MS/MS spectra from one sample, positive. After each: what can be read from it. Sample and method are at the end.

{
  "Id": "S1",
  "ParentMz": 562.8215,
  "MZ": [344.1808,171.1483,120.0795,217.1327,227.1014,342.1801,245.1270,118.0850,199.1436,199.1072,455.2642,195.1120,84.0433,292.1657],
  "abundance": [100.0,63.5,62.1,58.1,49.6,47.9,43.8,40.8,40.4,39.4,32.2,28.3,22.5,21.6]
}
Fragments with one fitting formula: 118.0850 C5H12NO2+. Elutes at 2.8 min.

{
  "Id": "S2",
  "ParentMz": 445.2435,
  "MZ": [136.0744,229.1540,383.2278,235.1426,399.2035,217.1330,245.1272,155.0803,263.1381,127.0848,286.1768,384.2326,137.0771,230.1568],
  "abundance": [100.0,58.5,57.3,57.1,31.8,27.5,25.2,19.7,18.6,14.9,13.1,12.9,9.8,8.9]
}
Not annotated. Elutes at 2.8 min.

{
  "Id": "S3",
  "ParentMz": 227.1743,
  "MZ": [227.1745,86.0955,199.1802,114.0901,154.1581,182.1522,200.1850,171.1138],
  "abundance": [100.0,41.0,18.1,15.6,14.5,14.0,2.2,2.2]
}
[M+H]+ of C12H22N2O2; a weak lead is Cyclo(L-leucyl-leucyl), CC(C)CC1NC(=O)C(CC(C)C)NC1=O or something close to it. Likely class: Carboxylic acids and derivatives. Elutes at 2.8 min.
Peak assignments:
- 227.1745 C12H23N2O2+ precursor
- 199.1802 C11H23N2O+ (loss of CO)
- 182.1522 C11H20NO+ (loss of CH3NO)
- 154.1581 C10H20N+ (loss of C2H3NO2)
- 114.0901 C6H12NO+ (loss of C6H11NO)
- 86.0955 C5H12N+ (loss of C7H11NO2)
Ranked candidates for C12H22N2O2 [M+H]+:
- Cyclo(L-leucyl-leucyl), CC(C)CC1NC(=O)C(CC(C)C)NC1=O 0.50
- Cyclo-(Leu-Ile), CCC(C)C1N=C(O)C(CC(C)C)N=C1O 0.04
- not listed 0.46

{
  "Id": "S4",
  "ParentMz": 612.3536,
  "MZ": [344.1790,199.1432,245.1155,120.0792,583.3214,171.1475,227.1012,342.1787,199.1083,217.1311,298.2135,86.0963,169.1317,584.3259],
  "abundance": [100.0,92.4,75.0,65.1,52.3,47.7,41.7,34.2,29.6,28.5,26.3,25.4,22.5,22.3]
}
Fragments with one fitting formula: 86.0963 C5H12N+. Possible markers: 86.0963 (leucine or isoleucine immonium). Elutes at 2.9 min.

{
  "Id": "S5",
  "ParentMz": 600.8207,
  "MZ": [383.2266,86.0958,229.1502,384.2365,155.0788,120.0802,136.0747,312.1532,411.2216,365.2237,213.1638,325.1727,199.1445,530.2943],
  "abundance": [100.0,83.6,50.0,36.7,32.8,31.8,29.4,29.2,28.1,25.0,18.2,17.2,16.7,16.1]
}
Fragments with one fitting formula: 120.0802 C8H10N+, 86.0958 C5H12N+. Possible markers: 120.0802 (phenylalanine immonium), 86.0958 (leucine or isoleucine immonium). Elutes at 3.0 min.

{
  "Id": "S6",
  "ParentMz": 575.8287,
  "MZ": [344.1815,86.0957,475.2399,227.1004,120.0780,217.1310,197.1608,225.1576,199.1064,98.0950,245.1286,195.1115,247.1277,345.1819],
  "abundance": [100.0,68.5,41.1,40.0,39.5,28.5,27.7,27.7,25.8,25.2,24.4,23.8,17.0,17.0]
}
Fragments with one fitting formula: 98.0950 C6H12N+, 86.0957 C5H12N+. Possible markers: 86.0957 (leucine or isoleucine immonium). Elutes at 3.0 min.

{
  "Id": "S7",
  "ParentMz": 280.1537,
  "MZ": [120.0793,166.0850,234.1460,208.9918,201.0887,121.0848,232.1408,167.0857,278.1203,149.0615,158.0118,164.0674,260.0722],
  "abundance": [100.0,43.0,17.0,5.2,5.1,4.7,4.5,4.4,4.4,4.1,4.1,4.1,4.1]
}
Ion formula C15H22NO4+; adduct and structure open. A better scan would help confirm this. Elutes at 3.0 min.
Peak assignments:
- 166.0850 C9H12NO2+ (loss of C6H10O2)
- 120.0793 C8H10N+ (loss of C7H12O4)

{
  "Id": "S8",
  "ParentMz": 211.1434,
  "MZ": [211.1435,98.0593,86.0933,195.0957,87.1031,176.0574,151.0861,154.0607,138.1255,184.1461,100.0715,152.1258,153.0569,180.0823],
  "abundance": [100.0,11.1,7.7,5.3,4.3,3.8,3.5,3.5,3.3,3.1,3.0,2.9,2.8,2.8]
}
C11H19N2O2+; most likely C11H18N2O2 as [M+H]+. No structure assigned. Elutes at 3.1 min.

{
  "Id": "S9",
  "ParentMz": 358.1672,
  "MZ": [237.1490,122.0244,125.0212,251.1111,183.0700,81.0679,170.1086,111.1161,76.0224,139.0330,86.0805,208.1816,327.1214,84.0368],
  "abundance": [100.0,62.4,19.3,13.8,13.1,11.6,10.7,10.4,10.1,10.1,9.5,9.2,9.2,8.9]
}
Fragments with one fitting formula: 111.1161 C8H15+. Elutes at 3.1 min.

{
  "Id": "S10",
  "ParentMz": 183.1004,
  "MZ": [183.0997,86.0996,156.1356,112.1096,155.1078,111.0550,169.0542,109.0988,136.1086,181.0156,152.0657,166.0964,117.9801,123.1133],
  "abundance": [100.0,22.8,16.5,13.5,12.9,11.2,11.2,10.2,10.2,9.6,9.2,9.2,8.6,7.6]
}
Precursor loses C2H2O3 to 109.0988. Fragments with one fitting formula: 111.0550 C5H7N2O+. Elutes at 3.1 min.

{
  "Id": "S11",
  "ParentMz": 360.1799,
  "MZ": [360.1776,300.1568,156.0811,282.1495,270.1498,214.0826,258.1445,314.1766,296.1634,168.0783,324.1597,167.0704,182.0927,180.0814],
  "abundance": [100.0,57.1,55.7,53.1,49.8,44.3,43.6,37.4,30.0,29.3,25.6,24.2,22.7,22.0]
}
C20H26NO5+; most likely C20H25NO5 as [M+H]+. No structure assigned. Elutes at 3.2 min.
Peak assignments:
- 360.1776 C20H26NO5+ precursor
- 324.1597 C20H22NO3+ (loss of 2 H2O)
- 300.1568 C18H22NO3+ (loss of C2H4O2)
- 296.1634 C19H22NO2+ (loss of CH2O2 + H2O)
- 282.1495 C18H20NO2+ (loss of C2H6O3)
- 270.1498 C17H20NO2+ (loss of C3H6O3)
- 214.0826 C10H14O5+•
- 182.0927 C10H14O3+•
- 180.0814 C13H10N+ (loss of C7H16O5)
- 168.0783 C9H12O3+•
- 167.0704 C9H11O3+ (loss of C11H15NO2)
- 156.0811 C11H10N+

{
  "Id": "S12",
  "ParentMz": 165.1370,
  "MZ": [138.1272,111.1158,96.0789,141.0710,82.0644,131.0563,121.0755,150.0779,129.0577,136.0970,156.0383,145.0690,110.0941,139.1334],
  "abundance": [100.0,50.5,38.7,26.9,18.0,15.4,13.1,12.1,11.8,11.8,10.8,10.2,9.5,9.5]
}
Fragments with one fitting formula: 138.1272 C9H16N+, 136.0970 C5H14NO3+, 121.0755 C7H9N2+, 111.1158 C8H15+. Elutes at 3.3 min.

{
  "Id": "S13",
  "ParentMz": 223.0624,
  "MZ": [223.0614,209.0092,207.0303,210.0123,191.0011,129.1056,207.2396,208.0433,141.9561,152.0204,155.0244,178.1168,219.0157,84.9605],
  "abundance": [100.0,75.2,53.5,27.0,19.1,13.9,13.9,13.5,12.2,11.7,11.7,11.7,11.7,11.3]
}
Reads as siloxane background ion. A better scan would help confirm this. Elutes at 3.3 min.

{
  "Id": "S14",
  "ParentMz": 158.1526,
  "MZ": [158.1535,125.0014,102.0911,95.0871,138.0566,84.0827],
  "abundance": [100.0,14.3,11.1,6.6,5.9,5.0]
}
Best ion formula, uncertain: C9H20NO+. A better scan would help confirm this. Elutes at 3.4 min.

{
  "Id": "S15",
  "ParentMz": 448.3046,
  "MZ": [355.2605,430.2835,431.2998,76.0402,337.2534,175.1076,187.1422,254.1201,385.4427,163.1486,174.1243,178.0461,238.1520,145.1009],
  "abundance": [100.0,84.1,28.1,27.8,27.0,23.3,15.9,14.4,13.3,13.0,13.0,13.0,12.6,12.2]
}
Best ion formula, uncertain: C26H42NO5+. Likely class: Steroids and steroid derivatives. Elutes at 3.4 min.
Peak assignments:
- 431.2998 C26H41NO4+•
- 355.2605 C24H35O2+ (loss of C2H7NO3)
- 337.2534 C24H33O+ (loss of C2H9NO4)
- 163.1486 C12H19+
- 145.1009 C11H13+
- 76.0402 C2H6NO2+

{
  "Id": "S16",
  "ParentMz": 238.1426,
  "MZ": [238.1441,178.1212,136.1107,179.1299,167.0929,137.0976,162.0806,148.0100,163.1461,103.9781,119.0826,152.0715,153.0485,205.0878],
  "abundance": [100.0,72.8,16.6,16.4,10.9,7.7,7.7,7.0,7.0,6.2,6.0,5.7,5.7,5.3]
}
C13H20NO3+; most likely C13H19NO3 as [M+H]+. No structure assigned. A better scan would help confirm this. Elutes at 3.4 min.
Peak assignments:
- 238.1441 C13H20NO3+ precursor
- 179.1299 C11H17NO+•
- 178.1212 C11H16NO+ (loss of C2H4O2)
- 167.0929 C9H13NO2+•
- 136.1107 C9H14N+ (loss of C4H6O3)

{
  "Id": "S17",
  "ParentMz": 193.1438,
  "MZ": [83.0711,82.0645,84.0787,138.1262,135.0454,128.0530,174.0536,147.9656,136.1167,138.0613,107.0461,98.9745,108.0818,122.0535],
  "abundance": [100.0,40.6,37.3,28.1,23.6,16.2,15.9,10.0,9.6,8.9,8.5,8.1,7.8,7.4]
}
Best ion formula, uncertain: C10H17N4+. A better scan would help confirm this. Much of the strong signal is not assigned to this ion. Elutes at 3.5 min.

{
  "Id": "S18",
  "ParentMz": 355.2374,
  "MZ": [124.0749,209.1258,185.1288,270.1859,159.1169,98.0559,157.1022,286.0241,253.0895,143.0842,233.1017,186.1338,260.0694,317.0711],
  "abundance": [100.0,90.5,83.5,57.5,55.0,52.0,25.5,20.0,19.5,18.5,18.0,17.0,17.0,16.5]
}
Best ion formula, uncertain: C22H31N2O2+. Elutes at 3.6 min.

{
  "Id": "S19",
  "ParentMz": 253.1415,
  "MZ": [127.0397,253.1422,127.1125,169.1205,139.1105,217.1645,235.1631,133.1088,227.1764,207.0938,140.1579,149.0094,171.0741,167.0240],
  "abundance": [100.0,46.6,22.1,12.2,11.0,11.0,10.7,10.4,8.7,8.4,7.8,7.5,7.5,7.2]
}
Ranked ion formulas (unconfirmed): C14H21O4+, score 0.11. Precursor loses HCl to 217.1645. Fragments with one fitting formula: 127.1125 C8H15O+. Elutes at 3.6 min.

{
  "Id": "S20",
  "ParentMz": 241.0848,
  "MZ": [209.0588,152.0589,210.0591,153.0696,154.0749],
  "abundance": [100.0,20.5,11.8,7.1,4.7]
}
Ion formula C15H13O3+; adduct and structure open. A better scan would help confirm this. Elutes at 3.6 min.
Peak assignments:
- 209.0588 C14H9O2+ (loss of CH4O)
- 153.0696 C12H9+ (loss of C3H4O3)

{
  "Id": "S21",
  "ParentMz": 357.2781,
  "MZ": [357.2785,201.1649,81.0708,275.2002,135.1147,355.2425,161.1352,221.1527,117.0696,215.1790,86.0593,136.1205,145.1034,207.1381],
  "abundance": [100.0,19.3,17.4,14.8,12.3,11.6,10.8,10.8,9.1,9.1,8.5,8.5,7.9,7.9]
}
Ion formula C24H37O2+; adduct and structure open. Elutes at 3.6 min.

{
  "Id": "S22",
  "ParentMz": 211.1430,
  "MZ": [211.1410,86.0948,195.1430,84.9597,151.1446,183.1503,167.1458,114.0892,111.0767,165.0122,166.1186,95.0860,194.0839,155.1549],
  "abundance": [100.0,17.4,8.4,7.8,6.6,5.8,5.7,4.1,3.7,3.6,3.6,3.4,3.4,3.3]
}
Fragments with one fitting formula: 155.1549 C9H19N2+, 95.0860 C7H11+. Elutes at 3.7 min.

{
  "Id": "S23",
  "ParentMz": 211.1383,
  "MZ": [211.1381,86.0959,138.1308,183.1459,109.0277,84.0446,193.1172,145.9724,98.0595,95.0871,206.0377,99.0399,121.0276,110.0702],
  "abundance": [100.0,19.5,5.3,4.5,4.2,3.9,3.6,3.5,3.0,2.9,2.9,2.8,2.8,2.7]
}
Unknown. Elutes at 3.7 min.

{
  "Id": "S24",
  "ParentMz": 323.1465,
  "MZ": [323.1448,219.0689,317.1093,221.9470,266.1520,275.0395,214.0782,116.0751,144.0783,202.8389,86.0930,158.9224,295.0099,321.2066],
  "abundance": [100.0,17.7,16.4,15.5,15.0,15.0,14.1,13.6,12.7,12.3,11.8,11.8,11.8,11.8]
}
Best ion formula, uncertain: C15H24NaO6+. Another ion of the same compound would help confirm this. Much of the strong signal is not assigned to this ion. Elutes at 3.8 min.

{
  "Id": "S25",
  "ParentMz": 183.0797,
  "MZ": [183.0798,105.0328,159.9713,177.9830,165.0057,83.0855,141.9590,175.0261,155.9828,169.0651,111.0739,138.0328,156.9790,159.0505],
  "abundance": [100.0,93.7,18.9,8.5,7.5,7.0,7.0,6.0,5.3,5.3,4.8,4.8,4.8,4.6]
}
Tentatively Benzophenone, O=C(c1ccccc1)c1ccccc1 (C13H10O, [M+H]+). Elutes at 3.8 min.
Peak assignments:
- 183.0798 C13H11O+ precursor
- 169.0651 C12H9O+ (loss of CH2)
- 105.0328 C7H5O+ (loss of C6H6)
Ranked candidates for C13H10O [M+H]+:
- Benzophenone, O=C(c1ccccc1)c1ccccc1 0.57
- not listed 0.43

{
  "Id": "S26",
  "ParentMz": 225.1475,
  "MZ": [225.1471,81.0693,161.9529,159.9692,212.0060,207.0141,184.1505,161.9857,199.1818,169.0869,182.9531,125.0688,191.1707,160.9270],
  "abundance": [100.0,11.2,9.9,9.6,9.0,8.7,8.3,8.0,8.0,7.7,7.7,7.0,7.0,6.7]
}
Best ion formula, uncertain: C13H21O3+. A better scan would help confirm this. Elutes at 4.0 min.

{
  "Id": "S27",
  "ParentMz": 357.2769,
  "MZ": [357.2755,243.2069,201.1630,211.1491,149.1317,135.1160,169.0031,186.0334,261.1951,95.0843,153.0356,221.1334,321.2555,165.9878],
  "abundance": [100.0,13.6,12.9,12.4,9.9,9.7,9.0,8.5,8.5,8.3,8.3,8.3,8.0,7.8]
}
Ion formula C24H37O2+; adduct and structure open. A better scan would help confirm this. Elutes at 4.1 min.

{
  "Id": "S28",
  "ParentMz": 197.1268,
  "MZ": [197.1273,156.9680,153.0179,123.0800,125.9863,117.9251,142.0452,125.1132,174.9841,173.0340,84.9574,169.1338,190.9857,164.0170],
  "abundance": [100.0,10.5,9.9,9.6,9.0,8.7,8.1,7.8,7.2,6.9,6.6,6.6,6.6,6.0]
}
Best ion formula, uncertain: C10H17N2O2+. A better scan would help confirm this. Elutes at 4.1 min.

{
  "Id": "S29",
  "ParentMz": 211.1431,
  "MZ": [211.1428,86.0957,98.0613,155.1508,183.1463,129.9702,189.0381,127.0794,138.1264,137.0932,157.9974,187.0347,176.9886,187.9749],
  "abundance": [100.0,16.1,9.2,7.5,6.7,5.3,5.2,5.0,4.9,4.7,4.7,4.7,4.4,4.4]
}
Ion formula C11H19N2O2+; adduct and structure open. A better scan would help confirm this. Elutes at 4.2 min.

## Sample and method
Species named by the depositors: Homo sapiens
MS platform: maXis
Preparation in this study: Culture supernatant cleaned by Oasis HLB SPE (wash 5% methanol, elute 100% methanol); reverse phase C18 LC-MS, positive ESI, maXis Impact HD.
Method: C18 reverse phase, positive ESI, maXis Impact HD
Medium: reinforced clostridial medium
Setting: anaerobic
Extract: SPE, 100% methanol elution
Material: culture supernatant
Strain: Propionibacterium acnes HL045PA1
Study: HMP cultures full set
